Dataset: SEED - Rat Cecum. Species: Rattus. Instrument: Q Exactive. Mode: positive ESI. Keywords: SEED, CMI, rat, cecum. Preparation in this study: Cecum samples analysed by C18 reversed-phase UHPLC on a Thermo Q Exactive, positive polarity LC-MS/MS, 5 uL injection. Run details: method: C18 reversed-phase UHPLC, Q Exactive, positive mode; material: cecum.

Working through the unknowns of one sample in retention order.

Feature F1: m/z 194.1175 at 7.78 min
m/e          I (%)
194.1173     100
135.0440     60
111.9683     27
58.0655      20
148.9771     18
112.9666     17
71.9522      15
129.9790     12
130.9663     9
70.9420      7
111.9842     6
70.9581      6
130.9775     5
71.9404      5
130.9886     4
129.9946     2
Ion C11H16NO2+, likely [M]+ of C11H16NO2; structure open.

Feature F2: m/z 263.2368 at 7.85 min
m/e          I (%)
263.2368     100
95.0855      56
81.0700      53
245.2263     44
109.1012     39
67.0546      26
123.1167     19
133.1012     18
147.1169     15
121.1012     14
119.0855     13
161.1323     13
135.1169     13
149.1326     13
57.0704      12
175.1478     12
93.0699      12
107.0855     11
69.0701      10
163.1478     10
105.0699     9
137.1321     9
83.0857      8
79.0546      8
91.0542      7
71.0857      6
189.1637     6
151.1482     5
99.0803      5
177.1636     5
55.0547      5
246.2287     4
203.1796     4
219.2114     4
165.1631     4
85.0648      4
The ion is C18H31O+.
Peak formulas, by exact mass: 55.0547 C4H7+ | 57.0704 C4H9+ | 67.0546 C5H7+ | 69.0701 C5H9+ | 71.0857 C5H11+ | 79.0546 C6H7+ | 81.0700 C6H9+ | 83.0857 C6H11+ | 85.0648 C5H9O+ | 91.0542 C7H7+ | 93.0699 C7H9+ | 95.0855 C7H11+ | 99.0803 C6H11O+ | 105.0699 C8H9+ | 107.0855 C8H11+ | 109.1012 C8H13+ | 119.0855 C9H11+ | 121.1012 C9H13+ | 123.1167 C9H15+ | 133.1012 C10H13+ | 135.1169 C10H15+ | 137.1321 C10H17+ | 147.1169 C11H15+ | 149.1326 C11H17+ | 151.1482 C11H19+ | 161.1323 C12H17+ | 163.1478 C12H19+ | 165.1631 C12H21+ | 175.1478 C13H19+ | 177.1636 C13H21+ | 189.1637 C14H21+ | 203.1796 C15H23+ | 219.2114 C16H27+ | 245.2263 C18H29+ | 263.2368 precursor

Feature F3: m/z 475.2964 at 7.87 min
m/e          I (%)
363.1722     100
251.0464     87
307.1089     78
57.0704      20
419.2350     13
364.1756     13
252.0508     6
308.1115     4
Ion C28H44O4P+, likely [M+H]+ of C28H43O4P; structure open.
Possible structures for C28H43O4P [M+H]+ (probability): bis(2,4-ditert-butylphenyl) hydrogen phosphate, CC(C)(C)c1ccc(OP(=O)(O)Oc2ccc(C(C)(C)C)cc2C(C)(C)C)c(C(C)(C)C)c1 30% | bis(2,6-ditert-butylphenyl) hydrogen phosphate, CC(C)(C)c1cccc(C(C)(C)C)c1OP(=O)(O)Oc1c(C(C)(C)C)cccc1C(C)(C)C 7% | CC(C)(C)CC(C)(C)c1ccc(OP(=O)(O)Oc2ccc(C(C)(C)CC(C)(C)C)cc2)cc1 4% | bis(3,5-ditert-butylphenyl) hydrogen phosphate, CC(C)(C)c1cc(OP(=O)(O)Oc2cc(C(C)(C)C)cc(C(C)(C)C)c2)cc(C(C)(C)C)c1 3% | something else 56%
Peak formulas, by exact mass: 57.0704 C4H9+ | 251.0464 C12H12O4P+ | 307.1089 C16H20O4P+ | 363.1722 C20H28O4P+ | 419.2350 C24H36O4P+

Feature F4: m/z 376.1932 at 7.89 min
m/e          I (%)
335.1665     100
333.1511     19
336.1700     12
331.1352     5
Ranked ion formulas (unconfirmed): C21H30NO3S+ 0.17. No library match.

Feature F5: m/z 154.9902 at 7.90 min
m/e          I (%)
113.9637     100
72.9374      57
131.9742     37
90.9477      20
Likely inorganic or metal-containing ion.

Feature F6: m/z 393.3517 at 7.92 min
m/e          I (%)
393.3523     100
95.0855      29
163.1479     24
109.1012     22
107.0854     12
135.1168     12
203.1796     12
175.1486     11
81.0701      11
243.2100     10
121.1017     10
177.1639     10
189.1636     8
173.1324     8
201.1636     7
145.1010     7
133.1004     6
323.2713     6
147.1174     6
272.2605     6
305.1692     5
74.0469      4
Tentative composition C29H45+.
Peak formulas, by exact mass: 81.0701 C6H9+ | 95.0855 C7H11+ | 107.0854 C8H11+ | 109.1012 C8H13+ | 121.1017 C9H13+ | 133.1004 C10H13+ | 135.1168 C10H15+ | 145.1010 C11H13+ | 147.1174 C11H15+ | 163.1479 C12H19+ | 173.1324 C13H17+ | 175.1486 C13H19+ | 177.1639 C13H21+ | 189.1636 C14H21+ | 201.1636 C15H21+ | 203.1796 C15H23+ | 243.2100 C18H27+ | 393.3523 precursor

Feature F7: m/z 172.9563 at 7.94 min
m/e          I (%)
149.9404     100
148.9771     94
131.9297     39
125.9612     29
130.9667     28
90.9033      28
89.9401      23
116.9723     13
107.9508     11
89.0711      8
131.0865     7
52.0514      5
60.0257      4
Likely inorganic or metal-containing ion.

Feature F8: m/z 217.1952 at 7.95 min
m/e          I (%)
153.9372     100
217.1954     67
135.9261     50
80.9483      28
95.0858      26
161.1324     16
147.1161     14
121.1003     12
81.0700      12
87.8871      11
The ion is C16H25+. This scan alone may not settle the call.

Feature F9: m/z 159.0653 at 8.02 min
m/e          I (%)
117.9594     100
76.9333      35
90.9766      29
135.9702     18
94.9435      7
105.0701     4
Likely inorganic or metal-containing ion.

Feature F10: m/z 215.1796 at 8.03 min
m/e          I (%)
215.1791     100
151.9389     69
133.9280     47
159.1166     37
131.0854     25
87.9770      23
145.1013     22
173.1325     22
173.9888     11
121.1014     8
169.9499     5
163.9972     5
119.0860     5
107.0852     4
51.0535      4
The ion is C16H23+. This scan alone may not settle the call.

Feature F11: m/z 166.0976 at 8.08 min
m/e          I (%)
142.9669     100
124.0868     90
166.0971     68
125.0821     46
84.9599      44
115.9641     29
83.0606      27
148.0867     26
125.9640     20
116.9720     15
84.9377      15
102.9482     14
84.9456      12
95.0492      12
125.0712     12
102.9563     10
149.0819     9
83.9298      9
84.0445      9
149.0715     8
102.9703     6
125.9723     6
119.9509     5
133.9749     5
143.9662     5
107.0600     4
Ion C8H12N3O+, likely [M+H]+ of C8H11N3O; structure open.

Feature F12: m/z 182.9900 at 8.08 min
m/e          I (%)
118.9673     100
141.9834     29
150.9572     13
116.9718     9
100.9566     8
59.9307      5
Likely inorganic or metal-containing ion.

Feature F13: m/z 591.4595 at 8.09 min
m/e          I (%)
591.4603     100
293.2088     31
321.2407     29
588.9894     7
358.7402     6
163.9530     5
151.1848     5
Tentative composition C34H64NaO6+.
Possible structures for C34H64O6 [M+Na]+ (probability): 4,7-di(nonanoyloxy)heptyl nonanoate, CCCCCCCCC(=O)OCCCC(CCCOC(=O)CCCCCCCC)OC(=O)CCCCCCCC 8% | CCCCCCCCCC(=O)OCC(CC)(COC(=O)CCCCCCCC)COC(=O)CCCCCCCC (in silico) 4% | something else 88%
Peak formulas, by exact mass: 293.2088 C16H30NaO3+ | 321.2407 C18H34NaO3+ | 591.4603 precursor

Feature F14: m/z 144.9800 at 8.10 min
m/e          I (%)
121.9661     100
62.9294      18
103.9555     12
Likely inorganic or metal-containing ion. This scan alone may not settle the call.

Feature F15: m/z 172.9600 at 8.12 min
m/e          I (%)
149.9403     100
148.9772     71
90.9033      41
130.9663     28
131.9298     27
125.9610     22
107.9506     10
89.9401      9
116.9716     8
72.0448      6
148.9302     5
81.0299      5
Likely inorganic or metal-containing ion.

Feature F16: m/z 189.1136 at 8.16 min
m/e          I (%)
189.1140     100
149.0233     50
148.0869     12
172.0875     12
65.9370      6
Ion C10H13N4+, likely [M+H]+ of C10H12N4; structure open.
